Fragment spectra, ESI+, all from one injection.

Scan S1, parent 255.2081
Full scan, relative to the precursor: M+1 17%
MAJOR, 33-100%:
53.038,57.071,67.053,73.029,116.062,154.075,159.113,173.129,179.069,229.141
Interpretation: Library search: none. No formula scored well. Small ions: 53.038 C4H5+. Eluted at 808 s. CE 20.

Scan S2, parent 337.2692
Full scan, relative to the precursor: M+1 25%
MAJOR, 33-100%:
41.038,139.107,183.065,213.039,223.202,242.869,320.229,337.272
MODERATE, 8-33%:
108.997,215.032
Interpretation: Tentative composition C21H37O3+. This scan alone may not settle the call. Some main peaks are unassigned, so the spectrum may be mixed. Eluted at 808 s. CE 20.

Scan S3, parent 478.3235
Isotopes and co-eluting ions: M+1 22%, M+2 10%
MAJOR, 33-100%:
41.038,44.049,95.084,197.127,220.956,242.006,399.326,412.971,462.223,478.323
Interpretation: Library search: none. No formula scored well. Small ions: 44.049 C2H6N+, 41.038 C3H5+. Eluted at 808 s. CE 20.

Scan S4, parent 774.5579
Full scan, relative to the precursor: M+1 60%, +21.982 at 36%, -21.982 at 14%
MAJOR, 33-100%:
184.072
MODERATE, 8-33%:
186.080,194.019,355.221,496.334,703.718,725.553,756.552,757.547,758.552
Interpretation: Probably PC 34:2;O, C42H80NO9P, as [M+H]+. Eluted at 809 s. CE 20.
Assigned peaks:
355.221 C16H36O6P+
184.072 C5H15NO4P+

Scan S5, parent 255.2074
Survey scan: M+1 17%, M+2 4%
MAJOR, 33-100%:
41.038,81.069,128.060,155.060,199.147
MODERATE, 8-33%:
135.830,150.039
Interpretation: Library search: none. No formula scored well. Small ions: 81.069 C6H9+, 41.038 C3H5+. Eluted at 809 s. CE 20.

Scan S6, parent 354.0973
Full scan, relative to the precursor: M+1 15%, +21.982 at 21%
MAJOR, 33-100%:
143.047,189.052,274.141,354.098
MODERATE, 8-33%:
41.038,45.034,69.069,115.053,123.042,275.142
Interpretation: Ion C16H20NO6S+, likely [M+H]+ of C16H19NO6S; structure open. This scan alone may not settle the call. Eluted at 809 s. CE 20.
Assigned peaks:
354.098 C16H20NO6S+ (precursor)
274.141 C16H20NO3+ loss of SO3
115.053 C9H7+
69.069 C5H9+
45.034 C2H5O+
41.038 C3H5+

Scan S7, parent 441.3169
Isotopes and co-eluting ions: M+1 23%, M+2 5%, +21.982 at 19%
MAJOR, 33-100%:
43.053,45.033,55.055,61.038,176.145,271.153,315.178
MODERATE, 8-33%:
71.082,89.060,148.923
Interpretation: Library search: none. No formula scored well. Small ions: 45.033 C2H5O+. Eluted at 809 s. CE 20.

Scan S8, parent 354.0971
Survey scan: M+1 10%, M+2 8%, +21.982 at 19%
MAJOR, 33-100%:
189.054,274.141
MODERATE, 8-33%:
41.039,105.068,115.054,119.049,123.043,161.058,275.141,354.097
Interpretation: Ion C16H20NO6S+, likely [M+H]+ of C16H19NO6S; structure open. Eluted at 810 s. CE 20.
Assigned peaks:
354.097 C16H20NO6S+ (precursor)
274.141 C16H20NO3+ loss of SO3
189.054 C11H9O3+ loss of C5H11NO3S
161.058 C10H9O2+ loss of C6H11NO4S
123.043 C7H7O2+
119.049 C8H7O+
115.054 C9H7+
105.068 C8H9+
41.039 C3H5+
Structure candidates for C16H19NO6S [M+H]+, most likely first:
0.07 O=C(C=CC=Cc1ccc(O)c(OS(=O)(=O)O)c1)N1CCCCC1 (in silico)
0.04 O=C(C=CC=Cc1ccc(OS(=O)(=O)O)c(O)c1)N1CCCCC1 (in silico)
0.89 not listed

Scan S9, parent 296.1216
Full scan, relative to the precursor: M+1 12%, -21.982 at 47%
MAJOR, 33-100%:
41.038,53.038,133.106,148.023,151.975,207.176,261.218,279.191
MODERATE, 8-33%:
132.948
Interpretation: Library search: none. No formula scored well. Small ions: 53.038 C4H5+, 41.038 C3H5+. Eluted at 810 s. CE 20.

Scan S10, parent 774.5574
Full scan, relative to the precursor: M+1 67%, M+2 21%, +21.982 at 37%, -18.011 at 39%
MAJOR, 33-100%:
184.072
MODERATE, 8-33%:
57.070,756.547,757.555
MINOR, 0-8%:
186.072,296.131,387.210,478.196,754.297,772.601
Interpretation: Probably PC 34:2;O, C42H80NO9P, as [M+H]+. Eluted at 810 s. CE 20.
Assigned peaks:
757.555 C42H80NO8P+•
756.547 C42H79NO8P+ loss of H2O
387.210 C16H36O8P+
184.072 C5H15NO4P+
57.070 C4H9+

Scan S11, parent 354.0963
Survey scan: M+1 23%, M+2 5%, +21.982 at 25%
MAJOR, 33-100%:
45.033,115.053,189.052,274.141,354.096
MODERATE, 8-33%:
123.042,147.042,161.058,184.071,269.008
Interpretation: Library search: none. No formula scored well. Mass differences fit SO3 to 274.141. Small ions: 45.033 C2H5O+. Eluted at 810 s. CE 20.

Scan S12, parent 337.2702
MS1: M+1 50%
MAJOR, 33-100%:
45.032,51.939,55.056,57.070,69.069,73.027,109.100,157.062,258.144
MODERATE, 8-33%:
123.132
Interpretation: Tentative composition C21H37O3+. Eluted at 811 s. CE 20.
Assigned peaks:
109.100 C8H13+
73.027 C3H5O2+
69.069 C5H9+
57.070 C4H9+
45.032 C2H5O+

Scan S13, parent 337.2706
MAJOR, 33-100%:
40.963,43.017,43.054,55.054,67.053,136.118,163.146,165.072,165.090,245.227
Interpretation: Tentative composition C21H37O3+. The spectrum may be mixed. Eluted at 811 s. CE 20.

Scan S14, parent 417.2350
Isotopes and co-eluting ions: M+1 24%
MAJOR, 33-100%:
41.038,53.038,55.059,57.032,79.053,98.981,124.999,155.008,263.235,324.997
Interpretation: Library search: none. No formula scored well. Small ions: 53.038 C4H5+, 41.038 C3H5+. Eluted at 811 s. CE 20.

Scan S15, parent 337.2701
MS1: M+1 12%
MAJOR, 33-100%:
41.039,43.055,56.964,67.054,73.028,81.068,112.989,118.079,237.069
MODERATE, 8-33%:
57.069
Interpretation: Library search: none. No formula scored well. Small ions: 73.028 C3H5O2+. Eluted at 812 s. CE 20.

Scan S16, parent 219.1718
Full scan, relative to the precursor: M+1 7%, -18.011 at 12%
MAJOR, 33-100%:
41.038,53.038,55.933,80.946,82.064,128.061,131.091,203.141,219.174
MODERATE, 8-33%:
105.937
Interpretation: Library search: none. No formula scored well. Small ions: 53.038 C4H5+, 41.038 C3H5+. Eluted at 812 s. CE 20.

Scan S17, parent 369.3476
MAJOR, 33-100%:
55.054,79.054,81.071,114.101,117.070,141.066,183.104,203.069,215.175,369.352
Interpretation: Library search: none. No formula scored well. Small ions: 79.054 C6H7+, 55.054 C4H7+. The spectrum may be mixed. Eluted at 812 s. CE 20.

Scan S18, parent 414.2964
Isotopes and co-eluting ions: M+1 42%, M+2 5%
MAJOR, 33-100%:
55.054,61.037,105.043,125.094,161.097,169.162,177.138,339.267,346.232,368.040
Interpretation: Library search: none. No formula scored well. Mass differences fit C2H5NO2 to 339.267. Small ions: 55.054 C4H7+. Eluted at 812 s. CE 20.

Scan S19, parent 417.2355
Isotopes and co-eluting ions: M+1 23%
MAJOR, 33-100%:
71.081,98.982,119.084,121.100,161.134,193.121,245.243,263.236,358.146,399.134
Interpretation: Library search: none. No formula scored well. Small ions: 121.100 C9H13+. Eluted at 812 s. CE 20.

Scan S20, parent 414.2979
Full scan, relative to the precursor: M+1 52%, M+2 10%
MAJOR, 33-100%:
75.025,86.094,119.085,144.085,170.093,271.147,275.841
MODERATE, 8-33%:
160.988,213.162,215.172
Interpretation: Tentative composition C26H40NO3+. This scan alone may not settle the call. Some main peaks are unassigned, so the spectrum may be mixed. Eluted at 812 s. CE 20.

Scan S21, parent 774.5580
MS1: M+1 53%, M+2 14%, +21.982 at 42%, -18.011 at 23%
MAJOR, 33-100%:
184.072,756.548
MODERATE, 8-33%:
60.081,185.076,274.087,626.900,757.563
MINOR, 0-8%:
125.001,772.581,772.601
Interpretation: Probably PC 34:2;O, C42H80NO9P, as [M+H]+. Eluted at 812 s. CE 20.
Assigned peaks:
756.548 C42H79NO8P+ loss of H2O
184.072 C5H15NO4P+
60.081 C3H10N+

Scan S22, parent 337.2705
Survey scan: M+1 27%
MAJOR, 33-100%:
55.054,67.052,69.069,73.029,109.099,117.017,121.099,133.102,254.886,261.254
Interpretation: Tentative composition C21H37O3+. Some main peaks are unassigned, so the spectrum may be mixed. Eluted at 812 s. CE 20.

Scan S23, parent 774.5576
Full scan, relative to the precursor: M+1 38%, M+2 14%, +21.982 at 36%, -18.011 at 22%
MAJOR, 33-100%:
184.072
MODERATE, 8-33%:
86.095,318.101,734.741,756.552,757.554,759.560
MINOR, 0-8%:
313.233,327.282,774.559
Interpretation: Ion C42H81NO9P+, likely [M+H]+ of C42H80NO9P; structure open. Class: Glycerophospholipids. Eluted at 813 s. CE 20.
Assigned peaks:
774.559 C42H81NO9P+ (precursor)
757.554 C42H80NO8P+•
184.072 C5H15NO4P+
86.095 C5H12N+

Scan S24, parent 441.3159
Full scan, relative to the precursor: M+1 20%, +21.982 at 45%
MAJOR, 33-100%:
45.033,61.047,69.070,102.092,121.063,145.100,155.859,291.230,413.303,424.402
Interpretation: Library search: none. No formula scored well. Small ions: 145.100 C11H13+, 69.070 C5H9+, 45.033 C2H5O+. Eluted at 813 s. CE 20.

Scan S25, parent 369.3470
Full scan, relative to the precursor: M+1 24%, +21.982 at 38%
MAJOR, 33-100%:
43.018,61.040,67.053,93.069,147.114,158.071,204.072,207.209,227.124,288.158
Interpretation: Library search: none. No formula scored well. Small ions: 158.071 C9H8N3+, 93.069 C7H9+. Eluted at 814 s. CE 20.

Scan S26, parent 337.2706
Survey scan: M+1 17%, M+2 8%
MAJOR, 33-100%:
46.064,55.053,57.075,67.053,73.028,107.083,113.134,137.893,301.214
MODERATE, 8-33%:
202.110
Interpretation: Tentative composition C21H37O3+. This scan alone may not settle the call. Some main peaks are unassigned, so the spectrum may be mixed. Eluted at 814 s. CE 20.

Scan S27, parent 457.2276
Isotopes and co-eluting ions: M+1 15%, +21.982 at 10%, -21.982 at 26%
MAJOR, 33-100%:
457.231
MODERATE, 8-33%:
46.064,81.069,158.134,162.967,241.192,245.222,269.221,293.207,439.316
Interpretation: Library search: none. No formula scored well. Small ions: 81.069 C6H9+, 46.064 C2H8N+. Eluted at 814 s. CE 20.

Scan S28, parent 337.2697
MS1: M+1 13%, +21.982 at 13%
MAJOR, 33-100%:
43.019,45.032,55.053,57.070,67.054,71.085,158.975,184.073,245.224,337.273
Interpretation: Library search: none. No formula scored well. Small ions: 71.085 C5H11+, 67.054 C5H7+. Eluted at 815 s. CE 20.

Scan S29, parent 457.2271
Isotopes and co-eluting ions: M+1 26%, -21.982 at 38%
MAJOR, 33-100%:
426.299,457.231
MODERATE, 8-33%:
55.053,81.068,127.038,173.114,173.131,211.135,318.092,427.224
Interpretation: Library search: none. No formula scored well. Small ions: 173.131 C13H17+, 127.038 C6H7O3+. Eluted at 815 s. CE 20.

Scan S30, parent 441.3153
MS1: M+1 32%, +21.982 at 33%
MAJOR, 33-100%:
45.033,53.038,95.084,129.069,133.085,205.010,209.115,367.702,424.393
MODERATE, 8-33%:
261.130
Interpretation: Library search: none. No formula scored well. Small ions: 133.085 C6H13O3+, 129.069 C10H9+, 53.038 C4H5+, 45.033 C2H5O+. Possible markers: 133.085 (polyethylene glycol unit). Eluted at 815 s. CE 20.

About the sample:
Species: Homo sapiens
Mass spectrometer: Bruker TIMS tof MS
Study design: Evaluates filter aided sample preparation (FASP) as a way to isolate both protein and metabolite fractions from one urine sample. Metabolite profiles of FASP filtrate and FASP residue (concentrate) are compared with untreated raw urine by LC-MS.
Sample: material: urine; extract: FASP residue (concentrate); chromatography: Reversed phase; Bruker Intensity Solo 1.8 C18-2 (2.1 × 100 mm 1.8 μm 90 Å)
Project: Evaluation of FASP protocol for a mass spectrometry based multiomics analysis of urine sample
